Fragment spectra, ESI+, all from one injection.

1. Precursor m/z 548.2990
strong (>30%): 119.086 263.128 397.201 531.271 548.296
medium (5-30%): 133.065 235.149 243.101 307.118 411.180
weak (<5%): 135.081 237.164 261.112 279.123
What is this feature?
Likely formula C33H38O6 ([M+NH4]+, ion C33H42NO6+). Eluted at 124 s.
Annotated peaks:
548.296 = C33H42NO6+ (precursor)
531.271 = C33H39O6+ (NH3 lost)
411.180 = C24H27O6+ (C9H15N lost)
397.201 = C24H29O5+ (C9H13NO lost)
307.118 = C16H19O6+
263.128 = C15H19O4+
243.101 = C15H15O3+
235.149 = C18H19+
135.081 = C9H11O+
133.065 = C9H9O+
119.086 = C9H11+

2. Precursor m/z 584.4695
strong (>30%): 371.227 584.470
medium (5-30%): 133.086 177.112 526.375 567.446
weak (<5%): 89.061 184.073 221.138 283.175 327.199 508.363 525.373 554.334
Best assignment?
Tentatively CCCCCCCCCCCCCCOCCOCCOCCOCCOCCOCCOCCOCCO or a related isomer (C30H62O9, [M+NH4]+). Class: Organooxygen compounds. Eluted at 138 s.
Annotated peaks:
584.470 = C30H66NO9+ (precursor)
567.446 = C30H63O9+ (NH3 lost)
371.227 = C16H35O9+
327.199 = C14H31O8+
177.112 = C8H17O4+
133.086 = C6H13O3+
Structure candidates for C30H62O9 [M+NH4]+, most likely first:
CCCCCCCCCCCCCCOCCOCCOCCOCCOCCOCCOCCOCCO, p=0.39
CCCCCCCCCCCCC(C)OCCOCCOCCOCCOCCOCCOCCOCCO (in silico), p=0.05
not listed, p=0.56

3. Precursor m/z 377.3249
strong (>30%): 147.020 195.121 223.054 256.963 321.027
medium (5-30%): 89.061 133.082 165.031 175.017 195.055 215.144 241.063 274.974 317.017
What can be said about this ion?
Likely formula C21H44O5 ([M+H]+, ion C21H45O5+). Eluted at 126 s.

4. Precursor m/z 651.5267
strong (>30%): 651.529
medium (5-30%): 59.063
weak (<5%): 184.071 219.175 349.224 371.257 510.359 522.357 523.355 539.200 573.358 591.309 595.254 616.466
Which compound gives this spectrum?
Best ion formula, uncertain: C38H71N2O6+. This ion alone may not settle the call. Eluted at 112 s.

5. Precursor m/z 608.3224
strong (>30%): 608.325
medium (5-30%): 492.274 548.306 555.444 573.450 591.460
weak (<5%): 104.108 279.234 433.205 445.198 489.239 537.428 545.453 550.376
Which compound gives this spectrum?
Neutral losses: C2H4O2 to 548.306. Small ions: 104.108 C5H14NO+. Eluted at 114 s.

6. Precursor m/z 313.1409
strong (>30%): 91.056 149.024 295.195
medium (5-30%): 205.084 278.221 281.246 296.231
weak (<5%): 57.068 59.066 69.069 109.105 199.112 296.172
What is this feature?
The ion is C19H21O4+. A better scan would help confirm this. Eluted at 136 s.

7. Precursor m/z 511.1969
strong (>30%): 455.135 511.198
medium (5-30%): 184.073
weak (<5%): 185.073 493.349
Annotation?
Likely formula C23H38O7P2 ([M+Na]+, ion C23H38NaO7P2+). This ion alone may not settle the call. Eluted at 126 s.
Annotated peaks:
511.198 = C23H38NaO7P2+ (precursor)
455.135 = C19H30NaO7P2+ (C4H8 lost)

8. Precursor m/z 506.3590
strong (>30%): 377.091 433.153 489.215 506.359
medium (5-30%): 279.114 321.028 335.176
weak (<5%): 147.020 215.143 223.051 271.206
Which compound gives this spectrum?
Best ion formula, uncertain: C26H53NO6P+. Some main peaks are unassigned, so the spectrum may be mixed. Eluted at 119 s.

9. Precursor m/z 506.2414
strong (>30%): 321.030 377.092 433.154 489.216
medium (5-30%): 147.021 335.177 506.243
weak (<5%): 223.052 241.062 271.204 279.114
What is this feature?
Likely formula C23H38O7P2 ([M+NH4]+, ion C23H42NO7P2+). Eluted at 129 s.
Annotated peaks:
506.243 = C23H42NO7P2+ (precursor)
489.216 = C23H39O7P2+ (NH3 lost)
433.154 = C19H31O7P2+ (C4H11N lost)
377.092 = C15H23O7P2+ (C8H19N lost)
321.030 = C11H15O7P2+ (C12H27N lost)
147.021 = C5H8O3P+
Structure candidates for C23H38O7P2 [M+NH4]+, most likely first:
CC(C)(C)c1cc(C(C)(C)C)c(OP2OCC3(CO2)COP(=O)(O)OC3)c(C(C)(C)C)c1 (in silico), p=0.18
not listed, p=0.82

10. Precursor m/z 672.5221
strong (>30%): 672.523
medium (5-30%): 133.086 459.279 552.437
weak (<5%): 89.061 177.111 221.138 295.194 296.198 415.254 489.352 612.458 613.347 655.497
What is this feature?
Likely formula C34H70O11 ([M+NH4]+, ion C34H74NO11+). Class: Organooxygen compounds. Eluted at 130 s.
Annotated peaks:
672.523 = C34H74NO11+ (precursor)
655.497 = C34H71O11+ (NH3 lost)
552.437 = C33H60O6+•
459.279 = C20H43O11+
415.254 = C18H39O10+
221.138 = C10H21O5+
177.111 = C8H17O4+
133.086 = C6H13O3+
Structure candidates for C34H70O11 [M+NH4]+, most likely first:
CCCCCCCCCCCCCCOCCOCCOCCOCCOCCOCCOCCOCCOCCOCCO, p=0.35
CCCCCCCCCCCCC(C)OCCOCCOCCOCCOCCOCCOCCOCCOCCOCCO (in silico), p=0.05
not listed, p=0.60

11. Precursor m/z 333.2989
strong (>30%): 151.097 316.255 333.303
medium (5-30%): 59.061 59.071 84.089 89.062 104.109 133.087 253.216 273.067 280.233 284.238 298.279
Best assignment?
Best ion formula, uncertain: C19H41O4+. This spectrum alone may not be enough to confirm it. Eluted at 133 s.

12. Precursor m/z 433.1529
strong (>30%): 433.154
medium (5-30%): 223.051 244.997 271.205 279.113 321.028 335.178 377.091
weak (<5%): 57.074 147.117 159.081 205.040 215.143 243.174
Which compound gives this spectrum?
Neutral losses: C4H8 to 377.091, H3PO4 to 335.178. Small ions: 147.117 C11H15+. Eluted at 123 s.

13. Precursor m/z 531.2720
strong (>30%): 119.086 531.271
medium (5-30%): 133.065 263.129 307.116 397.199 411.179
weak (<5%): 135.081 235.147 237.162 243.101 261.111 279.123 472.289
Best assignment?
Best ion formula, uncertain: C33H39O6+. This ion alone may not settle the call. Eluted at 127 s.
Annotated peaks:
531.271 = C33H39O6+ (precursor)
411.179 = C24H27O6+ (C9H12 lost)
397.199 = C24H29O5+ (C9H10O lost)
307.116 = C16H19O6+
263.129 = C15H19O4+
235.147 = C18H19+
133.065 = C9H9O+
119.086 = C9H11+

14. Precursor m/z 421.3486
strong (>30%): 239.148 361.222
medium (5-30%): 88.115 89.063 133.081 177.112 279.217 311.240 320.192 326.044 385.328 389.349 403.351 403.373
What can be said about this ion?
Best ion formula, uncertain: C23H49O6+. A better scan would help confirm this. Eluted at 128 s.

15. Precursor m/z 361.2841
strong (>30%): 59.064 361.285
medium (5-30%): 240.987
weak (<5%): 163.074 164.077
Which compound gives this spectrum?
Best ion formula, uncertain: C22H37N2O2+. This ion alone may not settle the call. Eluted at 118 s.

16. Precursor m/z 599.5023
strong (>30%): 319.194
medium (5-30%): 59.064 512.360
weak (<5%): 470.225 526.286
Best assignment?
Best ion formula, uncertain: C36H71O4S+. Class: Carboxylic acids and derivatives. Eluted at 111 s.
Annotated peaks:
319.194 = C16H31O4S+

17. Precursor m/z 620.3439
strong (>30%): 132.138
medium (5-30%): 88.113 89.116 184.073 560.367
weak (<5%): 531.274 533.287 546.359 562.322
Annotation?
Small ions: 132.138 C7H18NO+, 88.113 C5H14N+. Eluted at 129 s.

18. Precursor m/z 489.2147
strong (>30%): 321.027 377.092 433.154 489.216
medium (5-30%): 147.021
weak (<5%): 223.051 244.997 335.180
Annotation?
Best ion formula, uncertain: C23H39O7P2+. This ion alone may not settle the call. Eluted at 123 s.
Annotated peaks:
489.216 = C23H39O7P2+ (precursor)
433.154 = C19H31O7P2+ (C4H8 lost)
377.092 = C15H23O7P2+ (C8H16 lost)
321.027 = C11H15O7P2+ (C12H24 lost)
147.021 = C5H8O3P+

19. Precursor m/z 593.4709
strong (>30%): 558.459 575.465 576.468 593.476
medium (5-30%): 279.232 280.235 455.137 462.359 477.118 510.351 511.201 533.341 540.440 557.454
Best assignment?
The ion is C36H65O6+. A better scan would help confirm this. Eluted at 120 s.

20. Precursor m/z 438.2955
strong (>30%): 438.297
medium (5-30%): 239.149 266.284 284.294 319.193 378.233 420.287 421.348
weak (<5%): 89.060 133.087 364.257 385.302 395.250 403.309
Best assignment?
Probably LPE O-16:1, C21H44NO6P, as [M+H]+. Eluted at 116 s.
Annotated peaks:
438.297 = C21H45NO6P+ (precursor)
420.287 = C21H43NO5P+ (H2O lost)
284.294 = C18H38NO+ (C3H7O5P lost)
266.284 = C18H36N+ (C3H9O6P lost)

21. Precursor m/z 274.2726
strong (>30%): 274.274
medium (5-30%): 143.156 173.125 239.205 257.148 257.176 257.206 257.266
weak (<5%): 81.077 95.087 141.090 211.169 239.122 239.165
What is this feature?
Best ion formula, uncertain: C16H36NO2+. Eluted at 136 s.

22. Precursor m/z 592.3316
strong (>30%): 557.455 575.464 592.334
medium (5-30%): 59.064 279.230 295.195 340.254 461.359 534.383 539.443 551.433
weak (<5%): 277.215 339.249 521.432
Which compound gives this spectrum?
Best ion formula, uncertain: C30H52NNaO7P+. This spectrum alone may not be enough to confirm it. Eluted at 131 s.

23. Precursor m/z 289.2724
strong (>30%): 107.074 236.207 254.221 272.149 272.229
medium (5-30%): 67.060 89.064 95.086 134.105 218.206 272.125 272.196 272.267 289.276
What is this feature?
Best ion formula, uncertain: C17H37O3+. This ion alone may not settle the call. Some main peaks are unassigned, so the spectrum may be mixed. Eluted at 138 s.

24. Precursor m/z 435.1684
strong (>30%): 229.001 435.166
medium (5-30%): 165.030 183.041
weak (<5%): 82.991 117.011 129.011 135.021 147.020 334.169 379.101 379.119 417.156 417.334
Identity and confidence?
Candidate ion formulas, none certain: C20H27N4O5S+ 0.11. Eluted at 115 s.

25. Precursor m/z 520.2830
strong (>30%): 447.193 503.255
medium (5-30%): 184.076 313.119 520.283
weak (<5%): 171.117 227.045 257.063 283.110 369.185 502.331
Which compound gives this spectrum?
Candidate ion formulas, none certain: C27H42N3O5S+ 0.14. Eluted at 124 s.

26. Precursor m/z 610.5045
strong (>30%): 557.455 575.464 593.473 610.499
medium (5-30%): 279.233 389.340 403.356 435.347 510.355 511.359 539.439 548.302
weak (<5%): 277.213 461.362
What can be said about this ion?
Best ion formula, uncertain: C36H68NO6+. This ion alone may not settle the call. Eluted at 117 s.
Annotated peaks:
610.499 = C36H68NO6+ (precursor)
575.464 = C36H63O5+ (H2O + NH3 lost)
557.455 = C36H61O4+ (2 H2O + NH3 lost)
435.347 = C27H47O4+ (C9H21NO2 lost)
403.356 = C27H47O2+
389.340 = C26H45O2+
279.233 = C18H31O2+

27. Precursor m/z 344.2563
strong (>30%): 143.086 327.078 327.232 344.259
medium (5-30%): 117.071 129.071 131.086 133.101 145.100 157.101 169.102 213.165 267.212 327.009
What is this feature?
The ion is C22H34NO2+. Eluted at 120 s.
Annotated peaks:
344.259 = C22H34NO2+ (precursor)
327.232 = C22H31O2+ (NH3 lost)
267.212 = C20H27+ (C2H7NO2 lost)
213.165 = C16H21+ (C6H13NO2 lost)
169.102 = C13H13+ (C9H21NO2 lost)
157.101 = C12H13+ (C10H21NO2 lost)
145.100 = C11H13+ (C11H21NO2 lost)
143.086 = C11H11+
133.101 = C10H13+
131.086 = C10H11+
129.071 = C10H9+
117.071 = C9H9+

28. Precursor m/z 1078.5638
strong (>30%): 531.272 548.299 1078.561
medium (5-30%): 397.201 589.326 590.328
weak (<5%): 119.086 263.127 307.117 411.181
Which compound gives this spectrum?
Best ion formula, uncertain: C66H80NO12+. This ion alone may not settle the call. Some main peaks are unassigned, so the spectrum may be mixed. Eluted at 127 s.

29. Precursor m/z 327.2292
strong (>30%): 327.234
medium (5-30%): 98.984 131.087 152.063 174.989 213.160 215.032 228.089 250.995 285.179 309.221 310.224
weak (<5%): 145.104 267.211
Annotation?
Best ion formula, uncertain: C22H31O2+. Eluted at 126 s.

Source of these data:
Study design: Glioblastoma stem-like cells (GSC 8-11) were transduced with lentiviral shRNA against ACADM (two hairpins) or a scrambled control to see how lipid levels change when ACADM is knocked down. Each sample was split into four replicates for lipidomics.
Run type: pooled QC
Project: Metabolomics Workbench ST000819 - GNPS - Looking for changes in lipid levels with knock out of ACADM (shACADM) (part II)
